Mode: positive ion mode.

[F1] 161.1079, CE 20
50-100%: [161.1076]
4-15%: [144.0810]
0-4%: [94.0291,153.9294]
Likely formula C10H12N2 ([M+H]+, ion C10H13N2+). Class: Indoles and derivatives.
Assigned peaks: 161.1076 precursor; 144.0810 C10H10N+ loss of NH3
Structure candidates for C10H12N2 [M+H]+, most likely first: 14% Tryptamine, NCCc1c[nH]c2ccccc12; 10% Anatabine, C1=CCC(c2cccnc2)NC1; 5% (5-methyl-1H-indol-6-yl)methanamine, Cc1cc2cc[nH]c2cc1CN; 5% (2-methyl-3H-indol-5-yl)methanamine, CC1=Nc2ccc(CN)cc2C1; 66% something else

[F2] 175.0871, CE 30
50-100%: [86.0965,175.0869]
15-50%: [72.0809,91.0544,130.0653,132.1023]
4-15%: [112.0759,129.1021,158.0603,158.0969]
The ion is C10H11N2O+. This scan alone may not settle the call.

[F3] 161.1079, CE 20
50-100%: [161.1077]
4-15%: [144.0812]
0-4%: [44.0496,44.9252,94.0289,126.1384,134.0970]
Likely formula C10H12N2 ([M+H]+, ion C10H13N2+).
Assigned peaks: 161.1077 precursor; 144.0812 C10H10N+ loss of NH3; 134.0970 C9H12N+ loss of HCN; 44.0496 C2H6N+
Structure candidates for C10H12N2 [M+H]+, most likely first: 18% Anatabine, C1=CCC(c2cccnc2)NC1; 13% Tryptamine, NCCc1c[nH]c2ccccc12; 69% something else

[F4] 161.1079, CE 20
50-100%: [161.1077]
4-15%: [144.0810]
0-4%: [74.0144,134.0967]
Likely formula C10H12N2 ([M+H]+, ion C10H13N2+).
Assigned peaks: 161.1077 precursor; 144.0810 C10H10N+ loss of NH3; 134.0967 C9H12N+ loss of HCN
Structure candidates for C10H12N2 [M+H]+, most likely first: 7% Anatabine, C1=CCC(c2cccnc2)NC1; 4% Tryptamine, NCCc1c[nH]c2ccccc12; 4% 5-methyl-4-phenyl-4,5-dihydro-1H-imidazole, CC1NC=NC1c1ccccc1; 85% something else

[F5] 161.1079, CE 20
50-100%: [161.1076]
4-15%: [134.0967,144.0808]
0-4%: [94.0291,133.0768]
Likely formula C10H12N2 ([M+H]+, ion C10H13N2+).
Assigned peaks: 161.1076 precursor; 144.0808 C10H10N+ loss of NH3; 134.0967 C9H12N+ loss of HCN; 133.0768 C8H9N2+ loss of C2H4

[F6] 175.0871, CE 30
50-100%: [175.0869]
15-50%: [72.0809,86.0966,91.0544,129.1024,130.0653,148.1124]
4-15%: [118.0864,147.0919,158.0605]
The ion is C10H11N2O+. This scan alone may not settle the call.

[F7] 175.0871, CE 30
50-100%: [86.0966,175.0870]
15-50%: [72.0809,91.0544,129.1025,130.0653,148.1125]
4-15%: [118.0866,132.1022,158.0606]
The ion is C10H11N2O+. This scan alone may not settle the call.

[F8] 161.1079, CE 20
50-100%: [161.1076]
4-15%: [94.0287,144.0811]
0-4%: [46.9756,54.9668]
Likely formula C10H12N2 ([M+H]+, ion C10H13N2+).

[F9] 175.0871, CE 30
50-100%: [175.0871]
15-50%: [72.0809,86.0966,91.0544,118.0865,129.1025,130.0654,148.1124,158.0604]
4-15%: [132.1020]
Tentative composition C10H11N2O+. This scan alone may not settle the call.

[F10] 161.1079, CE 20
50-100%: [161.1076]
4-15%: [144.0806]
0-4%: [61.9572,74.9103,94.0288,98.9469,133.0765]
Likely formula C10H12N2 ([M+H]+, ion C10H13N2+). This scan alone may not settle the call.
Assigned peaks: 161.1076 precursor; 144.0806 C10H10N+ loss of NH3; 133.0765 C8H9N2+ loss of C2H4
Structure candidates for C10H12N2 [M+H]+, most likely first: 15% Tryptamine, NCCc1c[nH]c2ccccc12; 5% Anatabine, C1=CCC(c2cccnc2)NC1; 5% (2-methyl-3H-indol-5-yl)methanamine, CC1=Nc2ccc(CN)cc2C1; 3% NC1c2cnccc2CC12CC2; 72% something else

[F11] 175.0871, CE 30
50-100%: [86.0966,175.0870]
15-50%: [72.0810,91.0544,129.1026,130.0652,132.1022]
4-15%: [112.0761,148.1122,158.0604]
The ion is C10H11N2O+. This scan alone may not settle the call.

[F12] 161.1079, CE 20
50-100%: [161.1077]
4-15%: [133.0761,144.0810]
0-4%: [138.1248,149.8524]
Likely formula C10H12N2 ([M+H]+, ion C10H13N2+). This scan alone may not settle the call.
Assigned peaks: 161.1077 precursor; 144.0810 C10H10N+ loss of NH3; 133.0761 C8H9N2+ loss of C2H4

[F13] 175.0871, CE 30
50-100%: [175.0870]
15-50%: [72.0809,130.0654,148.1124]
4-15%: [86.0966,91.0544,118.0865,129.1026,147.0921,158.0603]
The ion is C10H11N2O+. This scan alone may not settle the call.

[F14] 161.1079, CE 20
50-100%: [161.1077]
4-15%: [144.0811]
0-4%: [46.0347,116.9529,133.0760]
Likely formula C10H12N2 ([M+H]+, ion C10H13N2+).
Assigned peaks: 161.1077 precursor; 144.0811 C10H10N+ loss of NH3; 133.0760 C8H9N2+ loss of C2H4
Structure candidates for C10H12N2 [M+H]+, most likely first: 7% Tryptamine, NCCc1c[nH]c2ccccc12; 3% (2-methyl-3H-indol-5-yl)methanamine, CC1=Nc2ccc(CN)cc2C1; 90% something else

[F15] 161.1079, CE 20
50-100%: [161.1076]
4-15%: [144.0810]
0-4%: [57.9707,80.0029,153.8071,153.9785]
Tentative composition C10H13N2+. This scan alone may not settle the call.

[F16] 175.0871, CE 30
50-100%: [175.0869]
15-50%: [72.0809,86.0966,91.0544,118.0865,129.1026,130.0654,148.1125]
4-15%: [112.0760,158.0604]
The ion is C10H11N2O+. This scan alone may not settle the call.

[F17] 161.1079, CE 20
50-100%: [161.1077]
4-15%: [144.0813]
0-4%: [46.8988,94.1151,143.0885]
Likely formula C10H12N2 ([M+H]+, ion C10H13N2+). This scan alone may not settle the call.
Assigned peaks: 161.1077 precursor; 144.0813 C10H10N+ loss of NH3

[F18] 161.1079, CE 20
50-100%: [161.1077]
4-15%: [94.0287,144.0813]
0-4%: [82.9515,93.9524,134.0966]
Tentative composition C10H13N2+. This scan alone may not settle the call.

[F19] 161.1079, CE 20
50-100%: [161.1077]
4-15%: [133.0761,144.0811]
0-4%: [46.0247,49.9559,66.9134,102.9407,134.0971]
Likely formula C10H12N2 ([M+H]+, ion C10H13N2+).
Assigned peaks: 161.1077 precursor; 144.0811 C10H10N+ loss of NH3; 134.0971 C9H12N+ loss of HCN; 133.0761 C8H9N2+ loss of C2H4
Structure candidates for C10H12N2 [M+H]+, most likely first: 17% Anatabine, C1=CCC(c2cccnc2)NC1; 4% Tryptamine, NCCc1c[nH]c2ccccc12; 3% NC1c2cnccc2CC12CC2; 3% 5,7-dimethyl-1H-isoindol-1-amine, Cc1cc(C)c2c(c1)C=NC2N; 73% something else

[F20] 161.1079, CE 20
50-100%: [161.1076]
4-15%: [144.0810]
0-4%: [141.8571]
Likely formula C10H12N2 ([M+H]+, ion C10H13N2+). This scan alone may not settle the call.
Assigned peaks: 161.1076 precursor; 144.0810 C10H10N+ loss of NH3

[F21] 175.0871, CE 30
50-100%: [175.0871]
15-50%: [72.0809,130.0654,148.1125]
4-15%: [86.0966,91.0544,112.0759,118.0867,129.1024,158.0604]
The ion is C10H11N2O+. This scan alone may not settle the call.

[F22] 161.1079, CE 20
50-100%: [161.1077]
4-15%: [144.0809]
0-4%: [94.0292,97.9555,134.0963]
Likely formula C10H12N2 ([M+H]+, ion C10H13N2+).
Assigned peaks: 161.1077 precursor; 144.0809 C10H10N+ loss of NH3; 134.0963 C9H12N+ loss of HCN
Structure candidates for C10H12N2 [M+H]+, most likely first: 21% Anatabine, C1=CCC(c2cccnc2)NC1; 14% Tryptamine, NCCc1c[nH]c2ccccc12; 5% 5-methyl-4-phenyl-4,5-dihydro-1H-imidazole, CC1NC=NC1c1ccccc1; 4% 6,12-diazatricyclo[7.2.1.02,7]dodeca-2(7),3,5-triene, c1cnc2c(c1)C1CCC(C2)N1; 56% something else

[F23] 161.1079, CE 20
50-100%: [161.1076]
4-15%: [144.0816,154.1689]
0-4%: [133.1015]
Tentative composition C10H13N2+. This scan alone may not settle the call.

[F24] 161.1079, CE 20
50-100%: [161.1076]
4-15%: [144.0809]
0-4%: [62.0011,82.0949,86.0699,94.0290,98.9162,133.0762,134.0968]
Likely formula C10H12N2 ([M+H]+, ion C10H13N2+). This scan alone may not settle the call.
Assigned peaks: 161.1076 precursor; 144.0809 C10H10N+ loss of NH3; 134.0968 C9H12N+ loss of HCN; 133.0762 C8H9N2+ loss of C2H4

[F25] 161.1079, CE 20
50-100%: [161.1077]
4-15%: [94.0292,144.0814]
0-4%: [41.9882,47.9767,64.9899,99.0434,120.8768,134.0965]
Tentative composition C10H13N2+. This scan alone may not settle the call.

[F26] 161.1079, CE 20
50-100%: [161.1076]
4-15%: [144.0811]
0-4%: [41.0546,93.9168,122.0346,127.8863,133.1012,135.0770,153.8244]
Tentative composition C10H13N2+. This scan alone may not settle the call.

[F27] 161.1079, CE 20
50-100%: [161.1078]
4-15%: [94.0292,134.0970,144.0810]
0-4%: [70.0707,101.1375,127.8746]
Tentative composition C10H13N2+. This scan alone may not settle the call.

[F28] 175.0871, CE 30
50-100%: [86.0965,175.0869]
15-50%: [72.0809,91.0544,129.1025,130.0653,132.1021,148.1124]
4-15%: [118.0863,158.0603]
The ion is C10H11N2O+. This scan alone may not settle the call.

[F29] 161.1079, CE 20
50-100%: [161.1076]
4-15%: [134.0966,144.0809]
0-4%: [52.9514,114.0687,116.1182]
Likely formula C10H12N2 ([M+H]+, ion C10H13N2+). This scan alone may not settle the call.
Assigned peaks: 161.1076 precursor; 144.0809 C10H10N+ loss of NH3; 134.0966 C9H12N+ loss of HCN
Structure candidates for C10H12N2 [M+H]+, most likely first: 6% Anatabine, C1=CCC(c2cccnc2)NC1; 3% Tryptamine, NCCc1c[nH]c2ccccc12; 3% 5-methyl-4-phenyl-4,5-dihydro-1H-imidazole, CC1NC=NC1c1ccccc1; 88% something else

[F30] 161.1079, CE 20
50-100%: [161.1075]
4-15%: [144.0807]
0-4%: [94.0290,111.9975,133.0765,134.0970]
Likely formula C10H12N2 ([M+H]+, ion C10H13N2+). This scan alone may not settle the call.
Assigned peaks: 161.1075 precursor; 144.0807 C10H10N+ loss of NH3; 134.0970 C9H12N+ loss of HCN; 133.0765 C8H9N2+ loss of C2H4

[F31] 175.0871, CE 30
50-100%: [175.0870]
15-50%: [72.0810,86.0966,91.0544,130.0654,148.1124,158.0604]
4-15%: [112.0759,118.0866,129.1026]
The ion is C10H11N2O+. This scan alone may not settle the call.

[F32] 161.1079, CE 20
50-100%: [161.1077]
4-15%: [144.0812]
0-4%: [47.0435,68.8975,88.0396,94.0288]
Tentative composition C10H13N2+. This scan alone may not settle the call.

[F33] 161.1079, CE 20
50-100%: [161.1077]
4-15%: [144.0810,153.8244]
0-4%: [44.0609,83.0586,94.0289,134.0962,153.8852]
Tentative composition C10H13N2+. This scan alone may not settle the call.

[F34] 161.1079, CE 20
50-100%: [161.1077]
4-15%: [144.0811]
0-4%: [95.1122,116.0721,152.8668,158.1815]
Tentative composition C10H13N2+. This scan alone may not settle the call.

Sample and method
Organism: Bacteroides uniformis
Acquired on: Thermo Orbitrap Exploris 480
This injection: strain: strain A1; medium: tryptic soy broth; material: culture supernatant; condition: MECFS; chromatography: Reversed phase; CORTECS UPLC T3 (50 x 2.1mm, 1.6um); sample source: Human gut bacteria
Project: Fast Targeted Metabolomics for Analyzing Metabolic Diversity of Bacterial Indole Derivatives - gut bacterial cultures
